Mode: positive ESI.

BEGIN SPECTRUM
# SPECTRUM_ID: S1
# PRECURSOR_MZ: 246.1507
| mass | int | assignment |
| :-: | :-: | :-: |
| 81.070 | 3 | C6H9+ (loss of C6H15NO2S) |
| 83.087 | 2 |  |
| 87.024 | 1 |  |
| 115.036 | 1 |  |
| 124.086 | 2 |  |
| 124.111 | 1 | C8H14N+ (loss of C4H10O2S) |
| 142.157 | 9 | C9H20N+ (loss of C3H4O2S) |
| 143.159 | 2 |  |
| 157.106 | 1 |  |
| 176.021 | 1 |  |
| 186.100 | 1 |  |
| 195.014 | 1 |  |
| 200.145 | 7 | C11H22NS+ (loss of CH2O2) |
| 214.105 | 1 |  |
| 229.125 | 13 | C12H21O2S+ (loss of NH3) |
| 230.129 | 2 |  |
| 231.005 | 1 |  |
| 246.151 | 100 | C12H24NO2S+ (precursor) |
END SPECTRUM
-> Likely formula C12H23NO2S ([M+H]+, ion C12H24NO2S+). This scan alone may not settle the call. (p = 0.75). Retention 364 s.

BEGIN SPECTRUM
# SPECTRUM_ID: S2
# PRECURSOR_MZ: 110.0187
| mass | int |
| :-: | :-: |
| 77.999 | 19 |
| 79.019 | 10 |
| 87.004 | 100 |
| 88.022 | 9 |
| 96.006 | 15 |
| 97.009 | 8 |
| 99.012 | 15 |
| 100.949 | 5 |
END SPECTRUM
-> Reads as magnesium adduct ion (MgC2H7O2Na+). (p = 0.81). Retention 368 s.

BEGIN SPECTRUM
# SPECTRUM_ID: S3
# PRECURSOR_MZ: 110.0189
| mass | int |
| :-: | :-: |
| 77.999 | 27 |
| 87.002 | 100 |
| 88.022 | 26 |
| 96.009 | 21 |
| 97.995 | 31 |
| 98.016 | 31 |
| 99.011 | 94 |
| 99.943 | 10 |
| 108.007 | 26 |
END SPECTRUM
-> Reads as magnesium adduct ion (MgC2H7O2Na+). (p = 0.81). Retention 369 s.

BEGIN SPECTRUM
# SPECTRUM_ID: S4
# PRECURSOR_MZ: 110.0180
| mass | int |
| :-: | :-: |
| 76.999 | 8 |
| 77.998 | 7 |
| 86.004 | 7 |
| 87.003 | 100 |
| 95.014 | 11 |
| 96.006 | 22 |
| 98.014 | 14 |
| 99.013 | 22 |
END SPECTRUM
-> Reads as magnesium adduct ion (MgC2H7O2Na+). (p = 0.81). Retention 370 s.

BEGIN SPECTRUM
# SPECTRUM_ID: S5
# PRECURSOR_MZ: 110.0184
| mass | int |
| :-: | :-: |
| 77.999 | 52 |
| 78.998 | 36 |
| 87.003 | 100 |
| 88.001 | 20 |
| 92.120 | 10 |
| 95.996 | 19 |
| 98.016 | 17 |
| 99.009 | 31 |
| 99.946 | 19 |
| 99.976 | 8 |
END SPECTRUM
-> Reads as magnesium adduct ion (MgC2H7O2Na+). This scan alone may not settle the call. (p = 0.80). Retention 371 s.

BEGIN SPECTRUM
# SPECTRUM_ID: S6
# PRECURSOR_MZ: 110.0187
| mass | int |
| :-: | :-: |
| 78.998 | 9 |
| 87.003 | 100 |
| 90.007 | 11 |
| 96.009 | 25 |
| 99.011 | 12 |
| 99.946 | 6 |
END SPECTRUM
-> Reads as magnesium adduct ion (MgC2H7O2Na+). This scan alone may not settle the call. (p = 0.80). Retention 374 s.

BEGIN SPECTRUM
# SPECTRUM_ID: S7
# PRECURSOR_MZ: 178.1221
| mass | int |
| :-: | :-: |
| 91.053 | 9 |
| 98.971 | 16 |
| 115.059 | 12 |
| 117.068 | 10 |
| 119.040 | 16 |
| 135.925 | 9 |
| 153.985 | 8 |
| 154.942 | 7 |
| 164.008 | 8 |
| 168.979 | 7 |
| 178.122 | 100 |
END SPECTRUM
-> Tentative composition C11H16NO+. Retention 374 s.

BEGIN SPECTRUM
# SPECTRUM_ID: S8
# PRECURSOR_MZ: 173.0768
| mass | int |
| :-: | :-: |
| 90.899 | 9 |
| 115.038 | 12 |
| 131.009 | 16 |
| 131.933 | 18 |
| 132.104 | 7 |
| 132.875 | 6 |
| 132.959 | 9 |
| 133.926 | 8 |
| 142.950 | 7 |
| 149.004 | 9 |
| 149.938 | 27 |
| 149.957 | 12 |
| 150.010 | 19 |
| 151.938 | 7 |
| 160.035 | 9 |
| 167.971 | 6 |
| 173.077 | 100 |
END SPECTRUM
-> Reads as inorganic or metal-containing ion. This scan alone may not settle the call. (p = 0.76). Retention 378 s.

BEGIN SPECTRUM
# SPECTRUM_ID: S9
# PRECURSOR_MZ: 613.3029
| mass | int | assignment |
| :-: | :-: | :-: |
| 225.102 | 7 | C14H13N2O+ |
| 227.113 | 8 |  |
| 239.130 | 6 |  |
| 241.134 | 7 |  |
| 285.127 | 5 | C21H17O+ |
| 287.134 | 6 |  |
| 299.140 | 27 | C22H19O+ |
| 301.151 | 6 | C17H21N2O3+ |
| 310.140 | 10 | C19H20NO3+ |
| 313.153 | 35 | C18H21N2O3+ |
| 314.165 | 7 |  |
| 327.168 | 8 | C19H23N2O3+ |
| 328.164 | 5 |  |
| 460.852 | 5 |  |
| 486.106 | 6 |  |
| 596.271 | 15 | C35H38N3O6+ (loss of NH3) |
| 598.272 | 6 |  |
| 613.301 | 100 | C35H41N4O6+ (precursor) |
END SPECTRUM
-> Tentative composition C35H41N4O6+. Likely class: Tetrapyrroles and derivatives. (p = 0.57). Retention 379 s.
Possible structures for C35H40N4O6 [M+H]+ (probability): C=CC1=C(C)C(=C(C)c2[nH]c(C(C)c3[nH]c(C=C4NC(=O)C(C)=C4C=C)c(C)c3CCC(=O)O)c(CCC(=O)O)c2C)NC1=O (22%) | C=CC1=C(C)C(=Cc2[nH]c(Cc3[nH]c(C=C4NC(=O)C(C)=C4C=C)c(C)c3CCC(=O)OC)c(CCC(=O)OC)c2C)NC1=O (16%) | C=CC1=C(C)C(=O)NC1=Cc1[nH]c(Cc2[nH]c(C=C3NC(=O)C(C)=C3C=C)c(C)c2CC(C)C(=O)O)c(CC(C)C(=O)O)c1C (4%) | not listed (58%)

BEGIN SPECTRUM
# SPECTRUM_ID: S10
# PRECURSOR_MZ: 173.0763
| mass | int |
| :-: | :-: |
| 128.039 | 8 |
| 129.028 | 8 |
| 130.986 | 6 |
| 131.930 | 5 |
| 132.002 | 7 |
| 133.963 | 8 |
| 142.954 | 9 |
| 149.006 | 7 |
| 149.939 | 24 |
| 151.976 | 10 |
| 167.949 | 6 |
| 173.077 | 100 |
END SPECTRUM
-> Reads as inorganic or metal-containing ion. This scan alone may not settle the call. (p = 0.78). Retention 381 s.

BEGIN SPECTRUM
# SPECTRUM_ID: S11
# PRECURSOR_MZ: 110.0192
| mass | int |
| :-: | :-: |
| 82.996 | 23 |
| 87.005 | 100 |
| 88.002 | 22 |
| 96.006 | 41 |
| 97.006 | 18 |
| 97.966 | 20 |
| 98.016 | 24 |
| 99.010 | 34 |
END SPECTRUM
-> Reads as magnesium adduct ion (MgC2H7O2Na+). (p = 0.81). Retention 381 s.

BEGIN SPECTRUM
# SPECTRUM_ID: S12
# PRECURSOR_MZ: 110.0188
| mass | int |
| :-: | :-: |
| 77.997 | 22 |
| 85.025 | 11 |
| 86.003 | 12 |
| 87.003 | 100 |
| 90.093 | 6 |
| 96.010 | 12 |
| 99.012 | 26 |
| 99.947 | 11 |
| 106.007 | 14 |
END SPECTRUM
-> Reads as magnesium adduct ion (MgC2H7O2Na+). (p = 0.81). Retention 382 s.

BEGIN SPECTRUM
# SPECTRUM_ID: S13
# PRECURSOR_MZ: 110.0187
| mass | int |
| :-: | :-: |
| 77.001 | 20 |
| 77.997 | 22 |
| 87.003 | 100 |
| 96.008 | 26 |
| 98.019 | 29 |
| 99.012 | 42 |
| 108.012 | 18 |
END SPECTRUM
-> Reads as magnesium adduct ion (MgC2H7O2Na+). (p = 0.81). Retention 384 s.

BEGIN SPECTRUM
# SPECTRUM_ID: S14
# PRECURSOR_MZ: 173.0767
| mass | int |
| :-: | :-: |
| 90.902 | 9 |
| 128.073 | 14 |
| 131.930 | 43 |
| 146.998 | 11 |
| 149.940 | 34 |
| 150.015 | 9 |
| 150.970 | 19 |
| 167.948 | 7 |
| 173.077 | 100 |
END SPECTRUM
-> Reads as inorganic or metal-containing ion. (p = 0.80). Retention 385 s.

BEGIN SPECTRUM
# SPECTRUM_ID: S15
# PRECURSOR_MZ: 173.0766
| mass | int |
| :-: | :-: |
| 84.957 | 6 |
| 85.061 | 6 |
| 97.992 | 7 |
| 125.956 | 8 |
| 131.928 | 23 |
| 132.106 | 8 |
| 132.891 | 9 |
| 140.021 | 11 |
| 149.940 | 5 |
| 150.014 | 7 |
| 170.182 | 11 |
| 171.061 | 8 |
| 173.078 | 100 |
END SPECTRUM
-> Reads as inorganic or metal-containing ion. This scan alone may not settle the call. (p = 0.78). Retention 386 s.

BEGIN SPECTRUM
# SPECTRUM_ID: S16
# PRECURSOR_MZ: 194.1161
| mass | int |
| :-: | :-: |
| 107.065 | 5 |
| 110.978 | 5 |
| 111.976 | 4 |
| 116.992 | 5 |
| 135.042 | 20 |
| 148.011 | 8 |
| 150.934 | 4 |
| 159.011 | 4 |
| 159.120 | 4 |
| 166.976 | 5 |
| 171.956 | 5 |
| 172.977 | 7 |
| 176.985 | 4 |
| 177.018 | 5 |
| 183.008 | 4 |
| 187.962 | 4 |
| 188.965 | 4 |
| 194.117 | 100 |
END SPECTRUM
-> Tentative composition C11H16NO2+. This scan alone may not settle the call. Retention 387 s.

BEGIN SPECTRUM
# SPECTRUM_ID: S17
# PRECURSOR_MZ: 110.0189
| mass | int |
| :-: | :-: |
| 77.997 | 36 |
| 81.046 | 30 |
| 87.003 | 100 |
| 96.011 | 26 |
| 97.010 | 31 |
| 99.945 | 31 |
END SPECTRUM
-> Reads as magnesium adduct ion (MgC2H7O2Na+). This scan alone may not settle the call. (p = 0.77). Retention 390 s.

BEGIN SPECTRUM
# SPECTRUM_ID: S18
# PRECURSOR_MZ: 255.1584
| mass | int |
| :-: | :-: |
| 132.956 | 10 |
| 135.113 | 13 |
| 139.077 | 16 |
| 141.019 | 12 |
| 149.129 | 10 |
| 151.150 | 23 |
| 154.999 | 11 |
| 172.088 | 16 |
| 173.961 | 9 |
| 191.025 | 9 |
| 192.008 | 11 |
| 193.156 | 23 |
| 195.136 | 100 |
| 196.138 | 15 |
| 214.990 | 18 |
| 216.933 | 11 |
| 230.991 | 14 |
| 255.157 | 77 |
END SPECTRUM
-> Tentative composition C14H23O4+. Retention 391 s.

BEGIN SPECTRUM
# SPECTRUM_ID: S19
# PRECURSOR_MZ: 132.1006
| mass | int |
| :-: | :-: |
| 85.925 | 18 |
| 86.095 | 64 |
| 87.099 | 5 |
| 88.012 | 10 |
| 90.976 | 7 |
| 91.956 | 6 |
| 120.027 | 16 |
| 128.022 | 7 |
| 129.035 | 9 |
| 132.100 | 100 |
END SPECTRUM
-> Likely formula C6H13NO2 ([M+H]+, ion C6H14NO2+). Retention 393 s.

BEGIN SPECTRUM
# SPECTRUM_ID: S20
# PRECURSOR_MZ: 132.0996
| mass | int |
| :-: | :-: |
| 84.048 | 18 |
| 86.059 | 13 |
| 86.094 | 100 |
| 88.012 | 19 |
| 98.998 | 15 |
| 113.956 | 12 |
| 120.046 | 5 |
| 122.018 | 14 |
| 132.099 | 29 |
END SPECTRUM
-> Losses from the precursor: CH2O2 to 86.094. Formula: undetermined. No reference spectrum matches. Retention 394 s.

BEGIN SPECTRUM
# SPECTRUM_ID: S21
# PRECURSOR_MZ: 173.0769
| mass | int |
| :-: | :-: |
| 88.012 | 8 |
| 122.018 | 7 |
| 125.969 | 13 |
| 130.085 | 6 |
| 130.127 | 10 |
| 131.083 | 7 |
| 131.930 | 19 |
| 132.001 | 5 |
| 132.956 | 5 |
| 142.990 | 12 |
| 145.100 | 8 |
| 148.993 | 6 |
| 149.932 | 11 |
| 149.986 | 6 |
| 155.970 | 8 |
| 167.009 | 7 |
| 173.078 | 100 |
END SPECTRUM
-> Reads as inorganic or metal-containing ion. This scan alone may not settle the call. (p = 0.72). Retention 396 s.

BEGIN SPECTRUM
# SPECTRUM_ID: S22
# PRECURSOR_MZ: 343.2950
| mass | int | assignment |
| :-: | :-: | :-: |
| 183.175 | 4 |  |
| 240.230 | 100 | C15H30NO+ (loss of C4H9NO2) |
| 241.232 | 14 |  |
| 343.296 | 19 | C19H39N2O3+ (precursor) |
END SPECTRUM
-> Ion formula C19H39N2O3+; adduct and structure open. Likely class: Carboxylic acids and derivatives. This scan alone may not settle the call. (p = 0.98). Retention 406 s.

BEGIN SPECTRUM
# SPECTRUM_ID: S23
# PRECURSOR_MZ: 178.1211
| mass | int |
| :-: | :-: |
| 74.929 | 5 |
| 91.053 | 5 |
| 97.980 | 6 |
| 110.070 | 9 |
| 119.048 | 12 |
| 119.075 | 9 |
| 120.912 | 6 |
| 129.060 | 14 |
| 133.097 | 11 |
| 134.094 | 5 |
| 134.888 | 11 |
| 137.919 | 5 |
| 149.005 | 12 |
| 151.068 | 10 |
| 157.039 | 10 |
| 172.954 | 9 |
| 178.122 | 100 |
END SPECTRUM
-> Tentative composition C11H16NO+. This scan alone may not settle the call. Retention 406 s.

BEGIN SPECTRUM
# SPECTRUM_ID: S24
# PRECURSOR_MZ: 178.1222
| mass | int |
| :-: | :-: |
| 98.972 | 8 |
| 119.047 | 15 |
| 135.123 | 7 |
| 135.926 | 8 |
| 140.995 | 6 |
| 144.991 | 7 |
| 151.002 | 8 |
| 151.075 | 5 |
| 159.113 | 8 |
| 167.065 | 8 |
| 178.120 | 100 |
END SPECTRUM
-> Tentative composition C11H16NO+. Retention 407 s.

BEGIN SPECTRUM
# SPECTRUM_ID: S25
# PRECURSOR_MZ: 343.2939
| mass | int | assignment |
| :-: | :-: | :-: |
| 85.027 | 15 | C4H5O2+ |
| 98.974 | 12 |  |
| 163.074 | 17 | C10H11O2+ (loss of C9H28N2O) |
| 173.052 | 13 |  |
| 176.977 | 11 |  |
| 181.028 | 9 |  |
| 183.184 | 12 | C11H23N2+ (loss of C8H16O3) |
| 238.087 | 15 |  |
| 240.231 | 100 | C15H30NO+ (loss of C4H9NO2) |
| 241.227 | 17 | C14H29N2O+ (loss of C5H10O2) |
| 268.806 | 10 |  |
| 283.192 | 11 |  |
| 304.969 | 9 |  |
| 309.188 | 13 |  |
| 314.954 | 9 |  |
| 333.388 | 13 |  |
| 341.179 | 15 |  |
| 343.298 | 34 |  |
END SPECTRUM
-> Tentative composition C19H39N2O3+. (p = 0.88). Retention 407 s.

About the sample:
Source: Mus musculus
Instrument: maXis
Dataset: CalTech murine model autism study
Tags: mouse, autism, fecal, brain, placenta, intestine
